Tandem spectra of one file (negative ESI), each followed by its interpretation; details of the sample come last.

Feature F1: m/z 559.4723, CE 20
(119.045, 41)
(125.024, 999) <C6H5O3->
(126.027, 42)
(266.050, 30)
(449.468, 118)
(473.458, 157)
(474.474, 54)
(475.457, 176)
(476.446, 72)
(491.494, 57)
(515.487, 340)
(516.492, 90)
(541.462, 36)
(559.475, 800) <precursor>
Result: Likely formula C36H64O4 ([M-H]-, ion C36H63O4-). This scan alone may not settle the call. Confidence 0.89. It comes off at 331 s.
Candidates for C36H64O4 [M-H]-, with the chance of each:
  CCCCCCCCCCCCCCCCCCCCCCCCCCCCCC(=O)c1c(O)cc(O)cc1O (in silico): 0.17
  none of these: 0.83

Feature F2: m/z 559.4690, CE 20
(122.856, 120)
(125.024, 999) <C6H5O3->
(126.032, 43)
(127.031, 70)
(433.452, 34)
(449.458, 44)
(450.469, 43)
(474.469, 316)
(475.563, 129)
(515.487, 151) <C35H63O2- (loss of CO2)>
(516.497, 43)
(517.459, 42) <C34H61O3- (loss of C2H2O)>
(519.450, 41)
(559.468, 449) <precursor>
Result: Likely formula C36H64O4 ([M-H]-, ion C36H63O4-). This scan alone may not settle the call. Confidence 0.89. It comes off at 332 s.
Candidates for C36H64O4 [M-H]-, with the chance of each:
  CCCCCCCCCCCCCCCCCCCCCCCCCCCCCC(=O)c1c(O)cc(O)cc1O (in silico): 0.17
  none of these: 0.83

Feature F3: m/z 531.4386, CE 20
(122.037, 21)
(259.121, 15)
(430.398, 15)
(444.013, 37)
(445.438, 56) <C31H57O- (loss of C3H2O3)>
(446.442, 23)
(447.415, 42)
(448.414, 40)
(487.449, 500) <C33H59O2- (loss of CO2)>
(488.456, 199)
(489.455, 41)
(489.499, 18)
(514.425, 52)
(531.438, 999) <precursor>
Result: Likely formula C34H60O4 ([M-H]-, ion C34H59O4-). This scan alone may not settle the call. Confidence 0.88. It comes off at 332 s.
Candidates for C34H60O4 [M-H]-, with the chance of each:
  CCCCCCCCCCCCCCCCCCCCCCCCCCCC(=O)c1c(O)cc(O)cc1O (in silico): 0.14
  CCCCCCCCCCCCCCCCCCCCCCCCCCCC(=O)Cc1cc(O)cc(=O)o1 (in silico): 0.03
  none of these: 0.83

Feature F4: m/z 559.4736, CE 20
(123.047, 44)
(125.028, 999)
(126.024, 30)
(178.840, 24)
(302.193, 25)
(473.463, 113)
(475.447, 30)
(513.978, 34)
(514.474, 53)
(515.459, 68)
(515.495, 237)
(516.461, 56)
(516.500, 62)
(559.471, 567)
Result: Ion formula C36H63O4-; adduct and structure open. This scan alone may not settle the call. Much of the strong signal is not assigned to this ion. It comes off at 333 s.

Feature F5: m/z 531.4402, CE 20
(122.039, 10)
(125.024, 21) <C6H5O3->
(151.001, 11)
(445.436, 54)
(446.441, 11)
(447.419, 77) <C30H55O2- (loss of C4H4O2)>
(448.434, 11)
(487.392, 13)
(487.450, 439) <C33H59O2- (loss of CO2)>
(488.454, 173)
(489.448, 39)
(499.896, 12)
(513.433, 21) <C34H57O3- (loss of H2O)>
(531.441, 999) <precursor>
Result: Likely formula C34H60O4 ([M-H]-, ion C34H59O4-). This scan alone may not settle the call. Confidence 0.88. It comes off at 334 s.
Candidates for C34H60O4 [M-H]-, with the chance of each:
  CCCCCCCCCCCCCCCCCCCCCCCCCCCC(=O)c1c(O)cc(O)cc1O (in silico): 0.14
  CCCCCCCCCCCCCCCCCCCCCCCCCCCC(=O)Cc1cc(O)cc(=O)o1 (in silico): 0.03
  none of these: 0.83

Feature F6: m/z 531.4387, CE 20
(125.023, 20) <C6H5O3->
(150.998, 9)
(445.447, 39)
(447.423, 50) <C30H55O2- (loss of C4H4O2)>
(448.426, 23)
(487.451, 398) <C33H59O2- (loss of CO2)>
(488.453, 129)
(489.448, 27)
(513.439, 11)
(531.440, 999) <precursor>
Result: Likely formula C34H60O4 ([M-H]-, ion C34H59O4-). Class: Organooxygen compounds. Confidence 0.89. It comes off at 337 s.
Candidates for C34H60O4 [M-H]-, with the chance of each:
  CCCCCCCCCCCCCCCCCCCCCCCCCCCC(=O)c1c(O)cc(O)cc1O (in silico): 0.11
  none of these: 0.89

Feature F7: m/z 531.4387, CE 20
(122.038, 10)
(125.024, 38) <C6H5O3->
(151.000, 15)
(445.444, 20) <C31H57O- (loss of C3H2O3)>
(446.424, 10)
(447.411, 72)
(448.422, 30)
(449.391, 15)
(449.430, 23)
(487.449, 402) <C33H59O2- (loss of CO2)>
(487.771, 12)
(488.457, 126)
(489.456, 39)
(531.439, 999) <precursor>
Result: Likely formula C34H60O4 ([M-H]-, ion C34H59O4-). This scan alone may not settle the call. Confidence 0.88. It comes off at 337 s.
Candidates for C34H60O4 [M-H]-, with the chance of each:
  CCCCCCCCCCCCCCCCCCCCCCCCCCCC(=O)c1c(O)cc(O)cc1O (in silico): 0.14
  CCCCCCCCCCCCCCCCCCCCCCCCCCCC(=O)Cc1cc(O)cc(=O)o1 (in silico): 0.03
  none of these: 0.83

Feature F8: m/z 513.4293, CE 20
(117.033, 29)
(117.046, 9)
(118.043, 82)
(119.051, 63) <C8H7O->
(145.028, 194) <C9H5O2->
(146.033, 14)
(147.035, 7)
(162.036, 13)
(163.037, 42)
(206.186, 12)
(318.700, 6)
(513.429, 999) <precursor>
Result: Tentatively pentacosyl 3-(4-hydroxyphenyl)prop-2-enoate, CCCCCCCCCCCCCCCCCCCCCCCCCOC(=O)C=Cc1ccc(O)cc1 or a related isomer (C34H58O3, [M-H]-). Class: Cinnamic acids and derivatives. Confidence 0.57. It comes off at 338 s.
Candidates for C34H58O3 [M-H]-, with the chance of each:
  pentacosyl 3-(4-hydroxyphenyl)prop-2-enoate, CCCCCCCCCCCCCCCCCCCCCCCCCOC(=O)C=Cc1ccc(O)cc1: 0.57
  none of these: 0.43

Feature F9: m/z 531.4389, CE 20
(125.025, 45) <C6H5O3->
(151.004, 9)
(424.391, 12)
(445.447, 27)
(446.446, 15)
(447.415, 59)
(447.655, 10)
(447.721, 10)
(448.414, 34)
(487.449, 381) <C33H59O2- (loss of CO2)>
(488.455, 169)
(489.453, 30)
(513.424, 21)
(531.441, 999) <precursor>
Result: Likely formula C34H60O4 ([M-H]-, ion C34H59O4-). This scan alone may not settle the call. Confidence 0.88. It comes off at 338 s.
Candidates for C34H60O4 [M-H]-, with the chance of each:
  CCCCCCCCCCCCCCCCCCCCCCCCCCCC(=O)c1c(O)cc(O)cc1O (in silico): 0.14
  CCCCCCCCCCCCCCCCCCCCCCCCCCCC(=O)Cc1cc(O)cc(=O)o1 (in silico): 0.03
  none of these: 0.83

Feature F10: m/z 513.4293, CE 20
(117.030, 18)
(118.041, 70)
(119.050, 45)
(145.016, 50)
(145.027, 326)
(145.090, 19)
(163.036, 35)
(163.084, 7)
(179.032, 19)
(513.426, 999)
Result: Ion formula C34H57O3-; adduct and structure open. Another ion of the same compound would help confirm this. It comes off at 338 s.

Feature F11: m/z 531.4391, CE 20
(121.028, 18)
(125.020, 20)
(125.031, 15)
(151.000, 11)
(423.413, 29)
(445.438, 59) <C31H57O- (loss of C3H2O3)>
(446.448, 13)
(447.420, 78) <C30H55O2- (loss of C4H4O2)>
(448.426, 29)
(487.448, 339) <C33H59O2- (loss of CO2)>
(488.462, 130)
(488.581, 20)
(489.458, 32)
(531.439, 999) <precursor>
Result: Likely formula C34H60O4 ([M-H]-, ion C34H59O4-). Class: Organooxygen compounds. Confidence 0.90. It comes off at 339 s.
Candidates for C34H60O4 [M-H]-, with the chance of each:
  CCCCCCCCCCCCCCCCCCCCCCCCCCCC(=O)c1c(O)cc(O)cc1O (in silico): 0.11
  none of these: 0.89

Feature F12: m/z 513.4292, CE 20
(117.033, 65) <C8H5O->
(118.044, 97)
(119.053, 17)
(145.029, 304) <C9H5O2->
(146.033, 75)
(162.029, 11)
(163.040, 53) <C9H7O3->
(368.397, 13)
(513.430, 999) <precursor>
Result: Tentatively pentacosyl 3-(4-hydroxyphenyl)prop-2-enoate, CCCCCCCCCCCCCCCCCCCCCCCCCOC(=O)C=Cc1ccc(O)cc1 or a related isomer (C34H58O3, [M-H]-). Class: Cinnamic acids and derivatives. Confidence 0.58. It comes off at 339 s.
Candidates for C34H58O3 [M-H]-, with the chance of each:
  pentacosyl 3-(4-hydroxyphenyl)prop-2-enoate, CCCCCCCCCCCCCCCCCCCCCCCCCOC(=O)C=Cc1ccc(O)cc1: 0.58
  none of these: 0.42

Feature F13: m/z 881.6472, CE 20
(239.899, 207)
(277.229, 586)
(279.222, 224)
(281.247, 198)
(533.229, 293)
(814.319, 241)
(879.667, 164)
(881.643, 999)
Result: Tentative composition C54H89O9-. This scan alone may not settle the call. Much of the strong signal is not assigned to this ion. It comes off at 339 s.

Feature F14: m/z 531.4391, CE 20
(122.038, 14)
(125.023, 31) <C6H5O3->
(151.006, 20)
(445.434, 27)
(447.416, 43) <C30H55O2- (loss of C4H4O2)>
(448.417, 16)
(487.450, 306) <C33H59O2- (loss of CO2)>
(487.756, 20)
(488.457, 198)
(489.460, 29)
(490.463, 14)
(513.412, 12)
(514.424, 17)
(531.438, 999) <precursor>
Result: Likely formula C34H60O4 ([M-H]-, ion C34H59O4-). This scan alone may not settle the call. Confidence 0.88. It comes off at 339 s.
Candidates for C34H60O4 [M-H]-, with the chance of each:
  CCCCCCCCCCCCCCCCCCCCCCCCCCCC(=O)c1c(O)cc(O)cc1O (in silico): 0.14
  CCCCCCCCCCCCCCCCCCCCCCCCCCCC(=O)Cc1cc(O)cc(=O)o1 (in silico): 0.03
  none of these: 0.83

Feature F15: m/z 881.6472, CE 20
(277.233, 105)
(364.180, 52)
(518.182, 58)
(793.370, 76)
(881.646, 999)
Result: Tentative composition C54H89O9-. This scan alone may not settle the call. It comes off at 339 s.

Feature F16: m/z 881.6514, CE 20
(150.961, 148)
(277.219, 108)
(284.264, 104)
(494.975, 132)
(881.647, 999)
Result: Tentative composition C54H89O9-. This scan alone may not settle the call. It comes off at 340 s.

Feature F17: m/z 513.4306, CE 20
(118.042, 68)
(118.096, 33)
(118.126, 11)
(119.051, 90) <C8H7O->
(145.029, 181) <C9H5O2->
(146.031, 15)
(162.031, 20)
(163.039, 26) <C9H7O3->
(164.044, 5)
(513.429, 999) <precursor>
Result: Tentatively pentacosyl 3-(4-hydroxyphenyl)prop-2-enoate, CCCCCCCCCCCCCCCCCCCCCCCCCOC(=O)C=Cc1ccc(O)cc1 or a related isomer (C34H58O3, [M-H]-). Class: Cinnamic acids and derivatives. Confidence 0.57. It comes off at 340 s.
Candidates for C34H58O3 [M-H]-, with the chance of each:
  pentacosyl 3-(4-hydroxyphenyl)prop-2-enoate, CCCCCCCCCCCCCCCCCCCCCCCCCOC(=O)C=Cc1ccc(O)cc1: 0.57
  none of these: 0.43

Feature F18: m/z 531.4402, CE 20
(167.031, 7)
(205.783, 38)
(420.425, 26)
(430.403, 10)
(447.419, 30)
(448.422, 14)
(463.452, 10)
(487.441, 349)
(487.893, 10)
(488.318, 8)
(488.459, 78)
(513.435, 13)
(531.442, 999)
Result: Likely formula C34H60O4 ([M-H]-, ion C34H59O4-). It comes off at 340 s.

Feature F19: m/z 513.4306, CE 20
(117.035, 29) <C8H5O->
(118.041, 108)
(119.050, 25) <C8H7O->
(145.020, 93)
(145.030, 182) <C9H5O2->
(146.034, 42)
(163.037, 65)
(264.733, 12)
(301.180, 10) <C19H25O3->
(513.430, 999) <precursor>
Result: Tentatively pentacosyl 3-(4-hydroxyphenyl)prop-2-enoate, CCCCCCCCCCCCCCCCCCCCCCCCCOC(=O)C=Cc1ccc(O)cc1 or a related isomer (C34H58O3, [M-H]-). Class: Cinnamic acids and derivatives. This scan alone may not settle the call. Confidence 0.53. It comes off at 340 s.
Candidates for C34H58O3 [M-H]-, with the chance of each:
  pentacosyl 3-(4-hydroxyphenyl)prop-2-enoate, CCCCCCCCCCCCCCCCCCCCCCCCCOC(=O)C=Cc1ccc(O)cc1: 0.53
  none of these: 0.47

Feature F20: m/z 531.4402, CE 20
(125.022, 27)
(136.047, 16)
(151.004, 13)
(280.022, 11)
(354.061, 10)
(445.450, 64)
(447.422, 36) <C30H55O2- (loss of C4H4O2)>
(487.447, 447) <C33H59O2- (loss of CO2)>
(488.462, 102)
(489.411, 11)
(489.443, 14)
(490.484, 11)
(515.432, 13)
(531.442, 999) <precursor>
Result: Likely formula C34H60O4 ([M-H]-, ion C34H59O4-). This scan alone may not settle the call. Confidence 0.88. It comes off at 340 s.
Candidates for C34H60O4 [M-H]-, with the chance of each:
  CCCCCCCCCCCCCCCCCCCCCCCCCCCC(=O)c1c(O)cc(O)cc1O (in silico): 0.14
  CCCCCCCCCCCCCCCCCCCCCCCCCCCC(=O)Cc1cc(O)cc(=O)o1 (in silico): 0.03
  none of these: 0.83

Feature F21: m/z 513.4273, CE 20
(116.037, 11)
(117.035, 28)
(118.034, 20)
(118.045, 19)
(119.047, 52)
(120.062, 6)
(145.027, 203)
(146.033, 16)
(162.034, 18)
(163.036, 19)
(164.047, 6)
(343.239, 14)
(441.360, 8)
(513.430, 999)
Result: Tentative composition C34H57O3-. Another ion of the same compound would help confirm this. It comes off at 341 s.

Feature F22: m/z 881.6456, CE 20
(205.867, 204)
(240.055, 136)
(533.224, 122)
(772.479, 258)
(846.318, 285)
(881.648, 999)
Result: Tentative composition C54H89O9-. This scan alone may not settle the call. It comes off at 342 s.

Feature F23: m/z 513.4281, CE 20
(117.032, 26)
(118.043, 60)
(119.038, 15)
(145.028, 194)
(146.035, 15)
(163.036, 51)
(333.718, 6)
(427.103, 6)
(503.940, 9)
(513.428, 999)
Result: Tentative composition C34H57O3-. Another ion of the same compound would help confirm this. It comes off at 342 s.

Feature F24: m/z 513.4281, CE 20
(117.039, 44)
(118.033, 20)
(118.045, 90)
(119.051, 39)
(134.033, 7)
(144.915, 10)
(145.030, 286) <C9H5O2->
(146.033, 16)
(147.034, 33)
(163.034, 19)
(163.046, 31)
(179.029, 7)
(375.873, 17)
(513.429, 999) <precursor>
Result: Tentative composition C34H57O3-. Another ion of the same compound would help confirm this. Confidence 0.89. It comes off at 342 s.

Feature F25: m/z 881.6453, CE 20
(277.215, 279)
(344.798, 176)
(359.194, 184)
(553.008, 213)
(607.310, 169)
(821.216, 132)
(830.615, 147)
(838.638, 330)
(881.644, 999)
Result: Tentative composition C54H89O9-. This scan alone may not settle the call. It comes off at 342 s.

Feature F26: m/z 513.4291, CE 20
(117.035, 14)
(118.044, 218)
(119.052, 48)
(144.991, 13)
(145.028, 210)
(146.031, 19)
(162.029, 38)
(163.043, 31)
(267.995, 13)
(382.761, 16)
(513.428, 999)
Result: Ion formula C34H57O3-; adduct and structure open. Another ion of the same compound would help confirm this. It comes off at 343 s.

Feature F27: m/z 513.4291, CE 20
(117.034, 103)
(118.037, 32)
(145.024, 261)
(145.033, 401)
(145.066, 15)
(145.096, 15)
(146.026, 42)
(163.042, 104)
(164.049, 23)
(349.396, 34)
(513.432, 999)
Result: Ion formula C34H57O3-; adduct and structure open. This scan alone may not settle the call. It comes off at 343 s.

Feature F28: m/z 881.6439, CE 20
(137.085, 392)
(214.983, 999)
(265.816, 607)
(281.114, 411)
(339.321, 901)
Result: Tentative composition C54H89O9-. This scan alone may not settle the call. It comes off at 343 s.

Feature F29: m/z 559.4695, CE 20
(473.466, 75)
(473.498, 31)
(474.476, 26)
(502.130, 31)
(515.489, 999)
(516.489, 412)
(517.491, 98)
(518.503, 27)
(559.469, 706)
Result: Ion formula C36H63O4-; adduct and structure open. This scan alone may not settle the call. Much of the strong signal is not assigned to this ion. It comes off at 343 s.

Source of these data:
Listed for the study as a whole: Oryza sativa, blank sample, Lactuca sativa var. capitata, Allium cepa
Mass spectrometer: Waters Xevo G2 Q-Tof
This injection: organism: Fragaria x ananassa; tissue: calyx
Study: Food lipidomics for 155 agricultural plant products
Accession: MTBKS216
